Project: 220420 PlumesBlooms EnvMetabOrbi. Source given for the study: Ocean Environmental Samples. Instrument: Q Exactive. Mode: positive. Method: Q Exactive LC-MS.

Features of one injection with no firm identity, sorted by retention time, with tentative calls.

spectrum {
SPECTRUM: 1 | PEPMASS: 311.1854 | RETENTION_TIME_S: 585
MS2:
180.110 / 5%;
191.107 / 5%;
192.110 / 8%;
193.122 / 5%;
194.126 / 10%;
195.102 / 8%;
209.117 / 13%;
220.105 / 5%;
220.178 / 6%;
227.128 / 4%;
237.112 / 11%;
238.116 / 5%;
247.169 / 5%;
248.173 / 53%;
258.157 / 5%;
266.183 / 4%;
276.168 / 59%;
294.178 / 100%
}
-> Tentative composition C17H27O5+. A better scan would help confirm this. Some main peaks are unassigned, so the spectrum may be mixed.

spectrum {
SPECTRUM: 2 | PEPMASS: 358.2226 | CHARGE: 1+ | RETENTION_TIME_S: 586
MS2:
95.086 / 16% = C7H11+;
115.039 / 26% = C5H7O3+;
121.101 / 14% = C9H13+;
141.066 / 29%;
142.050 / 13% = C6H8NO3+;
151.112 / 12% = C10H15O+;
153.091 / 34% = C9H13O2+;
159.077 / 13%;
165.091 / 23% = C10H13O2+;
207.102 / 28%;
209.154 / 38% = C13H21O2+;
225.112 / 16% = C12H17O4+;
235.097 / 16%;
253.107 / 100%;
291.196 / 11%;
309.126 / 13%;
309.170 / 30% = C17H25O5+ loss of CH7NO;
323.186 / 12% = C18H27O5+ loss of H2O + NH3
}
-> Tentative composition C18H32NO6+.

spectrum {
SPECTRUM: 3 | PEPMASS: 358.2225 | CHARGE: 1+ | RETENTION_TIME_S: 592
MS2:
115.039 / 18% = C5H7O3+;
151.039 / 22% = C8H7O3+;
153.091 / 17% = C9H13O2+;
165.091 / 91% = C10H13O2+;
193.086 / 17% = C11H13O3+;
207.102 / 23%;
209.154 / 16% = C13H21O2+;
225.112 / 62% = C12H17O4+;
235.097 / 19%;
253.107 / 100%;
267.123 / 19%;
279.196 / 18% = C17H27O3+ loss of CH5NO3;
280.199 / 21%;
281.202 / 93%;
285.133 / 57% = C14H21O6+ loss of C4H11N;
291.191 / 17%;
295.192 / 25%;
309.169 / 23% = C17H25O5+ loss of CH7NO
}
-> Tentative composition C18H32NO6+.

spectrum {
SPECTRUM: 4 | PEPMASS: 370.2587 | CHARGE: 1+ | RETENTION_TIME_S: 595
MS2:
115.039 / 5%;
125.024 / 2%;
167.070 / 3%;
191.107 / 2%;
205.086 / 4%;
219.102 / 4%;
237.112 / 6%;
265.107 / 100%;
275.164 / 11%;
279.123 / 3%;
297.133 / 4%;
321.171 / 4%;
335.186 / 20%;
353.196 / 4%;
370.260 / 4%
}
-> Tentative composition C20H36NO5+. A better scan would help confirm this. Some main peaks are unassigned, so the spectrum may be mixed.

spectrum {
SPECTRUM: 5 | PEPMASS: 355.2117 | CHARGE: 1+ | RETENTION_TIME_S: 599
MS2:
93.070 / 8% = C7H9+;
95.086 / 11% = C7H11+;
109.101 / 8% = C8H13+;
115.039 / 43% = C5H7O3+;
116.042 / 13%;
117.044 / 9%;
133.101 / 7% = C10H13+;
165.092 / 15% = C10H13O2+;
177.091 / 8% = C11H13O2+;
179.107 / 8% = C11H15O2+;
207.102 / 89% = C12H15O3+;
235.098 / 35%;
239.128 / 63% = C13H19O4+;
249.139 / 12%;
267.122 / 22% = C14H19O5+ loss of C5H12O;
291.159 / 22% = C17H23O4+ loss of C2H8O2;
305.176 / 11% = C18H25O4+ loss of CH6O2;
323.186 / 100% = C18H27O5+ loss of CH4O
}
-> Tentative composition C19H31O6+.

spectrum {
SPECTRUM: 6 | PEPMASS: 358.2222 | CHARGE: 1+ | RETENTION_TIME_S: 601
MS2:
99.044 / 28% = C5H7O2+;
155.107 / 3%;
183.102 / 28% = C10H15O3+;
215.128 / 100% = C11H19O4+
}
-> Tentative composition C18H32NO6+. A better scan would help confirm this.

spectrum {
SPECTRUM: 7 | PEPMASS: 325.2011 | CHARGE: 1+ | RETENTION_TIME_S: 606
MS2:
111.044 / 5% = C6H7O2+;
115.039 / 3%;
153.055 / 8% = C8H9O3+;
181.050 / 5% = C9H9O4+;
181.122 / 3%;
191.107 / 6% = C12H15O2+;
209.117 / 100% = C12H17O3+;
219.102 / 3%;
237.112 / 94% = C13H17O4+ loss of C5H12O;
251.128 / 5% = C14H19O4+ loss of C4H10O;
269.138 / 19% = C14H21O5+ loss of C4H8;
280.199 / 4%;
293.175 / 9% = C17H25O4+ loss of CH4O;
325.202 / 5% = precursor
}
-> Ion C18H29O5+, likely [M+H]+ of C18H28O5; structure open.

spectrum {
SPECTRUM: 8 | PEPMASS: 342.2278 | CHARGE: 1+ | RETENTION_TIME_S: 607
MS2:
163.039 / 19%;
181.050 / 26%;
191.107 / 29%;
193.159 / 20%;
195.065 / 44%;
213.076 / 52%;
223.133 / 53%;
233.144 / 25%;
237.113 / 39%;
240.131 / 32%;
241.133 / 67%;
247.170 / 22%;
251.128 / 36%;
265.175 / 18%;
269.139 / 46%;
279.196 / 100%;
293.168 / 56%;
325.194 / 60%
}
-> Tentative composition C18H32NO5+. Some main peaks are unassigned, so the spectrum may be mixed.

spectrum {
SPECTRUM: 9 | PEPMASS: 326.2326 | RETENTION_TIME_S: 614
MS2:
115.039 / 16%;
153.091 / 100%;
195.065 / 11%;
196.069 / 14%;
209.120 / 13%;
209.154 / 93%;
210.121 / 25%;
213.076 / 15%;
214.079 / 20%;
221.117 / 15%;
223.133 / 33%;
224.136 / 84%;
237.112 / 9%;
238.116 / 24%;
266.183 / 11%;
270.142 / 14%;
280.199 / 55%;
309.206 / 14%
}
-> Composition C18H32NO4+; not identified further. Some main peaks are unassigned, so the spectrum may be mixed.

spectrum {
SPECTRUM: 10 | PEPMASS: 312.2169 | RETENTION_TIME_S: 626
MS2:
137.096 / 9% = C9H13O+;
165.091 / 60% = C10H13O2+;
179.107 / 10% = C11H15O2+;
195.102 / 2%;
196.105 / 4%;
207.102 / 100%;
225.112 / 7% = C12H17O4+ loss of C5H13N;
239.128 / 55% = C13H19O4+ loss of C4H11N;
263.164 / 3%;
295.190 / 5% = C17H27O4+ loss of NH3
}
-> Ion C17H30NO4+, likely [M+NH4]+ of C17H26O4; structure open.

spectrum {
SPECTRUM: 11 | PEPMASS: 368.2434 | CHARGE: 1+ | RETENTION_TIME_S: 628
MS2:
97.065 / 3%;
99.044 / 3%;
121.101 / 2%;
123.044 / 15% = C7H7O2+;
137.096 / 15% = C9H13O+;
153.091 / 8% = C9H13O2+;
165.055 / 40% = C9H9O3+;
197.081 / 15% = C10H13O4+;
207.065 / 100%;
219.175 / 3%;
233.154 / 2%;
235.206 / 4%;
239.092 / 40% = C12H15O5+;
295.190 / 3%;
319.226 / 3%;
333.242 / 5%;
351.253 / 15%
}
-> Tentative composition C20H34NO5+. A better scan would help confirm this.

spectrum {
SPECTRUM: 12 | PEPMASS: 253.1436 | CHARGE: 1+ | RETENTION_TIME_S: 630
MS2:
83.086 / 5% = C6H11+;
85.029 / 4% = C4H5O2+;
109.065 / 4%;
115.039 / 7% = C5H7O3+;
133.101 / 11% = C10H13+;
137.060 / 42% = C8H9O2+;
147.117 / 5% = C11H15+;
151.112 / 4% = C10H15O+;
153.055 / 12% = C8H9O3+;
165.055 / 29% = C9H9O3+ loss of C5H12O;
165.128 / 4% = C11H17O+ loss of C3H4O3;
175.112 / 7% = C12H15O+ loss of C2H6O3;
177.127 / 5% = C12H17O+ loss of C2H4O3;
193.123 / 100% = C12H17O2+ loss of C2H4O2;
197.081 / 7% = C10H13O4+ loss of C4H8;
221.118 / 95% = C13H17O3+ loss of CH4O;
221.152 / 4%;
239.128 / 4% = C13H19O4+ loss of CH2
}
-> Ion C14H21O4+, likely [M+H]+ of C14H20O4; structure open.

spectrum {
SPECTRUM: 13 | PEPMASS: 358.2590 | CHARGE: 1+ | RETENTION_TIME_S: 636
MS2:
109.101 / 5% = C8H13+;
115.039 / 50% = C5H7O3+;
133.101 / 7% = C10H13+;
137.060 / 6% = C8H9O2+;
153.055 / 8% = C8H9O3+;
165.055 / 17% = C9H9O3+;
175.112 / 11% = C12H15O+;
179.107 / 12% = C11H15O2+;
193.122 / 43% = C12H17O2+;
197.081 / 10%;
221.117 / 50%;
225.149 / 9% = C13H21O3+;
239.128 / 12%;
249.185 / 16% = C16H25O2+;
253.144 / 71%;
277.180 / 12% = C17H25O3+ loss of C2H11NO2;
281.211 / 100% = C17H29O3+ loss of C2H7NO2;
309.206 / 86% = C18H29O4+ loss of CH7NO
}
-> Ion C19H36NO5+, likely [M+NH4]+ of C19H32O5; structure open.

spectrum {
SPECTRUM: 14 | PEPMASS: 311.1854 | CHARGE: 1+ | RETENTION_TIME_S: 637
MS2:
111.044 / 4%;
153.055 / 8% = C8H9O3+;
181.049 / 4% = C9H9O4+;
181.122 / 3%;
191.107 / 4% = C12H15O2+;
209.117 / 100% = C12H17O3+;
237.112 / 90% = C13H17O4+ loss of C4H10O;
255.123 / 18% = C13H19O5+ loss of C4H8;
293.175 / 8% = C17H25O4+ loss of H2O;
311.185 / 7% = precursor
}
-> Tentative composition C17H27O5+.

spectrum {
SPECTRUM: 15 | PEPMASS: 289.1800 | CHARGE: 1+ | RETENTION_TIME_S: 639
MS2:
95.085 / 2%;
109.101 / 3%;
121.101 / 3%;
133.101 / 2%;
135.080 / 2%;
145.101 / 3%;
159.081 / 92% = C11H11O+;
159.117 / 3%;
173.096 / 6% = C12H13O+;
187.111 / 2%;
201.091 / 100% = C13H13O2+ loss of C5H12O;
215.143 / 7% = C15H19O+ loss of C3H6O2;
233.117 / 5% = C14H17O3+ loss of C4H8;
289.180 / 24% = precursor
}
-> Composition C18H25O3+; not identified further. A better scan would help confirm this.

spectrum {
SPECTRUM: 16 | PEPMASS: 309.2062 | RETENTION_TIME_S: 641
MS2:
85.029 / 27% = C4H5O2+;
95.086 / 22% = C7H11+;
115.039 / 81% = C5H7O3+;
133.101 / 33% = C10H13+;
137.060 / 27% = C8H9O2+;
165.055 / 33% = C9H9O3+;
175.112 / 24% = C12H15O+;
179.107 / 32% = C11H15O2+;
193.122 / 84% = C12H17O2+;
221.117 / 87% = C13H17O3+ loss of C5H12O;
249.185 / 24% = C16H25O2+ loss of C2H4O2;
253.143 / 37% = C14H21O4+ loss of C4H8;
263.164 / 44% = C16H23O3+ loss of C2H6O;
277.180 / 100% = C17H25O3+ loss of CH4O;
277.216 / 72%;
281.212 / 44% = C17H29O3+ loss of CO;
291.159 / 53%;
309.207 / 21% = precursor
}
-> Ion C18H29O4+, likely [M+H]+ of C18H28O4; structure open. A better scan would help confirm this.
Candidates for C18H28O4 [M+H]+, with the chance of each: 0.13 5-O-Methylembelin, CCCCCCCCCCCC1=C(O)C(=O)C=C(OC)C1=O; 0.03 3,6-dibutyl-4,5-diethoxycyclohexa-3,5-diene-1,2-dione, CCCCC1=C(OCC)C(OCC)=C(CCCC)C(=O)C1=O; 0.84 not listed

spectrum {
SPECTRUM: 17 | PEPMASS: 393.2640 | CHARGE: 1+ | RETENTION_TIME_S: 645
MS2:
81.070 / 27% = C6H9+;
95.086 / 27% = C7H11+;
109.101 / 35% = C8H13+;
119.086 / 21% = C9H11+;
121.101 / 26% = C9H13+;
133.101 / 23% = C10H13+;
149.024 / 24% = C8H5O3+;
175.112 / 25% = C12H15O+;
185.097 / 25% = C13H13O+;
203.107 / 39% = C13H15O2+;
221.117 / 25% = C13H17O3+;
235.133 / 28% = C14H19O3+;
235.169 / 100% = C15H23O2+;
259.169 / 29% = C17H23O2+;
277.181 / 89% = C17H25O3+;
287.164 / 27%;
305.175 / 31% = C18H25O4+ loss of C5H12O;
361.238 / 64% = C22H33O4+ loss of CH4O
}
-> Tentative composition C23H37O5+.
Candidates for C23H36O5 [M+H]+, with the chance of each: 0.11 6alpha-malonyloxymanoyl oxide, C=CC1(C)CCC2C(C)(CC(OC(=O)CC(=O)O)C3C(C)(C)CCCC32C)O1; 0.89 not listed

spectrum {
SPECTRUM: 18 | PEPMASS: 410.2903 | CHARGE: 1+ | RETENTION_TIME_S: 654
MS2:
81.070 / 7% = C6H9+;
95.086 / 9% = C7H11+;
109.102 / 9% = C8H13+;
139.076 / 9% = C8H11O2+;
153.091 / 11% = C9H13O2+;
165.055 / 14% = C9H9O3+;
175.112 / 7% = C12H15O+;
177.128 / 15% = C12H17O+;
187.148 / 5% = C14H19+;
195.138 / 10% = C12H19O2+;
209.154 / 18% = C13H21O2+;
221.118 / 6% = C13H17O3+;
233.190 / 100% = C16H25O+;
249.112 / 50%;
263.165 / 5% = C16H23O3+;
281.138 / 32% = C15H21O5+;
305.175 / 52%;
337.201 / 12% = C19H29O5+ loss of C4H11N
}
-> Tentative composition C23H40NO5+. A better scan would help confirm this.

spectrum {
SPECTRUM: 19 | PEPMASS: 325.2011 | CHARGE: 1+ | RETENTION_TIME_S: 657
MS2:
111.044 / 5% = C6H7O2+;
115.039 / 2%;
153.055 / 6% = C8H9O3+;
181.050 / 4% = C9H9O4+;
181.122 / 2%;
191.106 / 5% = C12H15O2+;
209.117 / 98% = C12H17O3+;
219.101 / 2%;
237.112 / 100% = C13H17O4+ loss of C5H12O;
251.128 / 3%;
269.139 / 21% = C14H21O5+ loss of C4H8;
293.174 / 10% = C17H25O4+ loss of CH4O;
325.202 / 5% = precursor
}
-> Ion C18H29O5+, likely [M+H]+ of C18H28O5; structure open.

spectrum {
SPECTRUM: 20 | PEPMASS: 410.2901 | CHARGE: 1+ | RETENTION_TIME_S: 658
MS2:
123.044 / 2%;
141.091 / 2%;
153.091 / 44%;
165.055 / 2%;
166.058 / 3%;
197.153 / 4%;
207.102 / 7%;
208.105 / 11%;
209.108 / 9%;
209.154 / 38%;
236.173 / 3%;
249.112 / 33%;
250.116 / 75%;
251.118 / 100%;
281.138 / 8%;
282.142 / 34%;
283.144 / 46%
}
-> Tentative composition C23H40NO5+. A better scan would help confirm this. Some main peaks are unassigned, so the spectrum may be mixed.

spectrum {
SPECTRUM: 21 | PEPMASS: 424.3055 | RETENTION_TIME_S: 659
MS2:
89.060 / 5%;
91.891 / 4%;
95.086 / 3%;
107.086 / 4%;
133.086 / 4%;
149.023 / 15% = C8H5O3+;
153.091 / 50% = C9H13O2+;
165.055 / 7% = C9H9O3+;
167.107 / 7% = C10H15O2+;
209.154 / 100% = C13H21O2+;
237.112 / 4%;
239.149 / 5%;
249.112 / 9%;
281.138 / 9% = C15H21O5+;
289.216 / 4% = C19H29O2+;
290.219 / 17%;
389.270 / 6% = C24H37O4+ loss of H2O + NH3;
424.304 / 9% = precursor
}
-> Ion C24H42NO5+, likely [M+NH4]+ of C24H38O5; structure open. A better scan would help confirm this.

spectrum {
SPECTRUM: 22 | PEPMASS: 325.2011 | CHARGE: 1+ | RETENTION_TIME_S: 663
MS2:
111.044 / 6% = C6H7O2+;
115.039 / 2%;
153.055 / 8% = C8H9O3+;
163.112 / 3%;
181.050 / 5% = C9H9O4+;
181.122 / 3%;
191.107 / 6% = C12H15O2+;
209.117 / 100% = C12H17O3+;
219.102 / 3%;
237.112 / 95% = C13H17O4+ loss of C5H12O;
251.128 / 2%;
269.138 / 18% = C14H21O5+ loss of C4H8;
293.175 / 8% = C17H25O4+ loss of CH4O;
325.204 / 6% = precursor
}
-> Ion C18H29O5+, likely [M+H]+ of C18H28O5; structure open.

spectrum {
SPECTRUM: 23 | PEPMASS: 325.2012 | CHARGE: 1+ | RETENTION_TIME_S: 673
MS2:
111.044 / 4% = C6H7O2+;
115.039 / 2%;
153.055 / 8% = C8H9O3+;
181.050 / 5% = C9H9O4+;
181.122 / 2%;
191.107 / 6% = C12H15O2+;
209.117 / 100% = C12H17O3+;
219.103 / 3%;
237.112 / 91% = C13H17O4+ loss of C5H12O;
269.138 / 22% = C14H21O5+ loss of C4H8;
293.175 / 10% = C17H25O4+ loss of CH4O;
325.201 / 6% = precursor
}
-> Ion C18H29O5+, likely [M+H]+ of C18H28O5; structure open.

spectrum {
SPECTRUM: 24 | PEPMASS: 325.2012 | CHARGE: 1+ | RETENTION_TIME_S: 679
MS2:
111.044 / 5% = C6H7O2+;
115.039 / 4%;
153.055 / 7% = C8H9O3+;
181.049 / 4% = C9H9O4+;
181.122 / 3%;
191.107 / 4% = C12H15O2+;
209.117 / 100% = C12H17O3+;
219.102 / 3%;
237.112 / 95% = C13H17O4+ loss of C5H12O;
251.128 / 3%;
269.139 / 20% = C14H21O5+ loss of C4H8;
293.175 / 9% = C17H25O4+ loss of CH4O;
325.202 / 4% = precursor
}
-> Ion C18H29O5+, likely [M+H]+ of C18H28O5; structure open.

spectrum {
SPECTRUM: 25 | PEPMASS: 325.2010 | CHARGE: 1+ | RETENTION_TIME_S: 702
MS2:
111.044 / 5% = C6H7O2+;
115.039 / 3%;
153.055 / 6% = C8H9O3+;
181.050 / 4% = C9H9O4+;
191.107 / 5% = C12H15O2+;
209.117 / 94% = C12H17O3+;
219.103 / 2%;
237.112 / 100% = C13H17O4+ loss of C5H12O;
251.128 / 3%;
269.138 / 18% = C14H21O5+ loss of C4H8;
293.175 / 9% = C17H25O4+ loss of CH4O;
325.204 / 6% = precursor
}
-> Ion C18H29O5+, likely [M+H]+ of C18H28O5; structure open.
